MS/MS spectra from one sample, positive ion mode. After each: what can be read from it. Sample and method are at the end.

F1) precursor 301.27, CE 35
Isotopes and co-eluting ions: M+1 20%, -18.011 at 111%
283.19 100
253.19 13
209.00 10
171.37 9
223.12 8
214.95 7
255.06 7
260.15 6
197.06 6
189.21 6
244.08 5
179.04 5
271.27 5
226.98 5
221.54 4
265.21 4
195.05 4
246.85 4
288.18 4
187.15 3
Tentative composition C18H37O3+. This spectrum alone may not be enough to confirm it. Elutes at 6005 s.

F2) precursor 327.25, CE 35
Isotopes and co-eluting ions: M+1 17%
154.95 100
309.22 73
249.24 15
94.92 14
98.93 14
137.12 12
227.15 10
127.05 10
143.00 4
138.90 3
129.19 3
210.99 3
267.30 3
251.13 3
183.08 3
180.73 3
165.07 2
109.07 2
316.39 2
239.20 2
Tentative composition C19H35O4+. This spectrum alone may not be enough to confirm it. Elutes at 5975 s.

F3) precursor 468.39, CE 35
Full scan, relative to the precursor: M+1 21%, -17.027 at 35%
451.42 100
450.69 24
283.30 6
Tentative composition C24H54NO7+. This spectrum alone may not be enough to confirm it. Elutes at 5981 s.

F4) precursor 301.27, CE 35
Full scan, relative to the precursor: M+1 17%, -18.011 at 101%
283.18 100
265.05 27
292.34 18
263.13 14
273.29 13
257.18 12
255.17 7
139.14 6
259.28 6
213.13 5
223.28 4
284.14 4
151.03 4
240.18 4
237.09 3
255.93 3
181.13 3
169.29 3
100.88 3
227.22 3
Tentative composition C18H37O3+. This spectrum alone may not be enough to confirm it. Elutes at 6008 s.

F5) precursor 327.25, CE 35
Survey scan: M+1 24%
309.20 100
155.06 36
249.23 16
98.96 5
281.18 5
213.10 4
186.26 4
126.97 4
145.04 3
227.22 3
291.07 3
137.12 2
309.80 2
Tentative composition C19H35O4+. This spectrum alone may not be enough to confirm it. Elutes at 5999 s.

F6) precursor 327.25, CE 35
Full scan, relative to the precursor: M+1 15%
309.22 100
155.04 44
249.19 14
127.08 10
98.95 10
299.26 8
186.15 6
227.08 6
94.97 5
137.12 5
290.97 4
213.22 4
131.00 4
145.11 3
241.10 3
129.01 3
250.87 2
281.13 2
Tentative composition C19H35O4+. This spectrum alone may not be enough to confirm it. Elutes at 5997 s.

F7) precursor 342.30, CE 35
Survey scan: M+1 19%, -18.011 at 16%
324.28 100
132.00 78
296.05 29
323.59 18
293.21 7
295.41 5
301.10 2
Tentative composition C20H40NO3+. This spectrum alone may not be enough to confirm it. Elutes at 6004 s.

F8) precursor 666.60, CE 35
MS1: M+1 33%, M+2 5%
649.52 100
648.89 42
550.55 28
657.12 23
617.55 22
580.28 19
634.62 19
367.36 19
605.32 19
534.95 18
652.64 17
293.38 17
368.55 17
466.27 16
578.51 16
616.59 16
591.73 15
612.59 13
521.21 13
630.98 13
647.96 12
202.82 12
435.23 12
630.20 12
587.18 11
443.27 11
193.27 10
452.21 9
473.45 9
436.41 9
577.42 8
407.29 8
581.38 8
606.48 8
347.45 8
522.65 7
Tentative composition C41H80NO5+. This spectrum alone may not be enough to confirm it. Elutes at 5995 s.

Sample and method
Listed for the study as a whole: food metagenome, blank sample
MS platform: LTQ-FT (Thermo Fisher Scientific)
This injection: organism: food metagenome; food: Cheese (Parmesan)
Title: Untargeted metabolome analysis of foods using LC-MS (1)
